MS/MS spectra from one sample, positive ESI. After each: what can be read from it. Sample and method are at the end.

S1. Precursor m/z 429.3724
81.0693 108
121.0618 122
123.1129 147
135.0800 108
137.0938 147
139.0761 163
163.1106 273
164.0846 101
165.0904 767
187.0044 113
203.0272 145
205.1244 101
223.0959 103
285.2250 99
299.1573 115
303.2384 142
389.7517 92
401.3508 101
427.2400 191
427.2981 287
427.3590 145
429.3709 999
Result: Best ion formula, uncertain: C29H49O2+. tR 14.1 min.

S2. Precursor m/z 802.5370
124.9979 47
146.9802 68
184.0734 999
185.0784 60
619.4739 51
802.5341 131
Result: Best ion formula, uncertain: C44H78NNaO8P+. Confidence 0.87. tR 14.3 min.

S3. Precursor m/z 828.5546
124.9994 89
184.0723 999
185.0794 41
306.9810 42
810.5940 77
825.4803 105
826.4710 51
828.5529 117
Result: Probably PC 40:9, C48H78NO8P, as [M+H]+. Confidence 0.84. tR 14.3 min.
Peak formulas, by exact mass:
  m/z 124.9994 C2H6O4P+
  m/z 184.0723 C5H15NO4P+
  m/z 185.0794 C9H13O4+
  m/z 828.5529 C48H79NO8P+ precursor

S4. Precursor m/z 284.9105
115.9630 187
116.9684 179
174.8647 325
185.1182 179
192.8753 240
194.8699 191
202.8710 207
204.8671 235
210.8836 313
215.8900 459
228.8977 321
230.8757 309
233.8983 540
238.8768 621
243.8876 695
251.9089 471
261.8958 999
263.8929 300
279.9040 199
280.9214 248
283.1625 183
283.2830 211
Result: Reads as inorganic or metal-containing ion. Confidence 0.65. tR 14.2 min.

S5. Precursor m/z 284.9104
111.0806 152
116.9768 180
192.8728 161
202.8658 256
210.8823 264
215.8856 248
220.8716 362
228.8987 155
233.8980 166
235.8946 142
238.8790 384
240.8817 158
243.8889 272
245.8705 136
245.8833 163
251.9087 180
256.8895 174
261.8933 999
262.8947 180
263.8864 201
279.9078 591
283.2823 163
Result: Reads as inorganic or metal-containing ion. Confidence 0.65. tR 14.2 min.

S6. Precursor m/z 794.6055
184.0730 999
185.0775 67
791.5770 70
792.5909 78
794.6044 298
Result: Best ion formula, uncertain: C46H85NO7P+. Confidence 0.63. tR 14.3 min.
Peak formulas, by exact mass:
  m/z 184.0730 C5H15NO4P+
  m/z 794.6044 C46H85NO7P+ precursor

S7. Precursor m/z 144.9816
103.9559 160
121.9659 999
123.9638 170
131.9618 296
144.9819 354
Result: Reads as inorganic or metal-containing ion. Confidence 0.80. tR 14.4 min.

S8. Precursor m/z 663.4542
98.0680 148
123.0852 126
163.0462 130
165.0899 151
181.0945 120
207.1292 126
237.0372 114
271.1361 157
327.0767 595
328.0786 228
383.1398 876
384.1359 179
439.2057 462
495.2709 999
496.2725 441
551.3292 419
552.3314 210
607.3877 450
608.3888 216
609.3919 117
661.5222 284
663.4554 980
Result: The ion is C42H64O4P+. tR 14.0 min.

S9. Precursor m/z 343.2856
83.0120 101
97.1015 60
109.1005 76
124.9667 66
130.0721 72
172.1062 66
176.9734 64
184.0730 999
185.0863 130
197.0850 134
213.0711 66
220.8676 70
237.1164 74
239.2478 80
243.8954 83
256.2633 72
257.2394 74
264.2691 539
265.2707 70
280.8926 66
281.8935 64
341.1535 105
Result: Small ions: 109.1005 C8H13+, 97.1015 C7H13+, 83.0120 C4H3O2+. tR 14.0 min.

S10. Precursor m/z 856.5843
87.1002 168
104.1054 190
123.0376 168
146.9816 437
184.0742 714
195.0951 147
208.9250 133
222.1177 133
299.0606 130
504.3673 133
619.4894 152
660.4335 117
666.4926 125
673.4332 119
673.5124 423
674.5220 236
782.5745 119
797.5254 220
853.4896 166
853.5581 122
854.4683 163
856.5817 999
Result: Best ion formula, uncertain: C50H83NO8P+. tR 14.3 min.

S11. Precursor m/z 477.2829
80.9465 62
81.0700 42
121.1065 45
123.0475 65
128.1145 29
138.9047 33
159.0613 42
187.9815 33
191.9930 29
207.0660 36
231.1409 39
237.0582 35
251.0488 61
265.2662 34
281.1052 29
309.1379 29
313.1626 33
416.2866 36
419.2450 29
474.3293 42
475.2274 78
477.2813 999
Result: Small ions: 81.0700 C6H9+. tR 14.3 min.

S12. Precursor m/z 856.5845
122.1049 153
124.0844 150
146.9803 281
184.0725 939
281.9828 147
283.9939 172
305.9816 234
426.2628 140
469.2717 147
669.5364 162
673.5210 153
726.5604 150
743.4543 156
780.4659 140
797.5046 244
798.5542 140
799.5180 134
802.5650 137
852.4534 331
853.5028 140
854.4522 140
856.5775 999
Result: A weak lead: PC 42:8;O, C50H84NO9P, [M+H-H2O]+. tR 14.3 min.

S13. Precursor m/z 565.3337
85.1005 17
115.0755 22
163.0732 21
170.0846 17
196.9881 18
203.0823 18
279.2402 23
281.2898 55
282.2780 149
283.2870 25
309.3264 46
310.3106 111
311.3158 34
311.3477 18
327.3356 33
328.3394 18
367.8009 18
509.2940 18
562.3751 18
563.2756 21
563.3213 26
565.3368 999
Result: Small ions: 115.0755 C6H11O2+, 85.1005 C6H13+. tR 14.2 min.

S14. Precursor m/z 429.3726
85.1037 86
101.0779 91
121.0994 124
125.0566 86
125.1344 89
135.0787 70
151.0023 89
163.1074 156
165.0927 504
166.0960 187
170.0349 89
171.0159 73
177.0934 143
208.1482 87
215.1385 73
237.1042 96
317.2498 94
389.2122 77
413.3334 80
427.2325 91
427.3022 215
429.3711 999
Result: Best ion formula, uncertain: C29H49O2+. tR 14.1 min.

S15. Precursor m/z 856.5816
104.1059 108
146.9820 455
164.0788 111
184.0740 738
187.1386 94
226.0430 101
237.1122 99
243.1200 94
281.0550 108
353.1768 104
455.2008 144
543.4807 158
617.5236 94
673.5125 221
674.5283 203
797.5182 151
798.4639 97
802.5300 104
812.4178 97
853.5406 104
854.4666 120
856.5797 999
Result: Best ion formula, uncertain: C50H83NO8P+. A better scan would help confirm this. tR 14.3 min.

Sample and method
Source: Homo sapiens
MS platform: maXis 4G
Preparation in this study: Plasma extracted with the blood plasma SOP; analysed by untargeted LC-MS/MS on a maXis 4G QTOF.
Clinical group: healthy
Material: blood plasma
Study: Nobel twin study blood plasma
Keywords: blood, serum, twins, NAFLD, Cirrhosis
Accession: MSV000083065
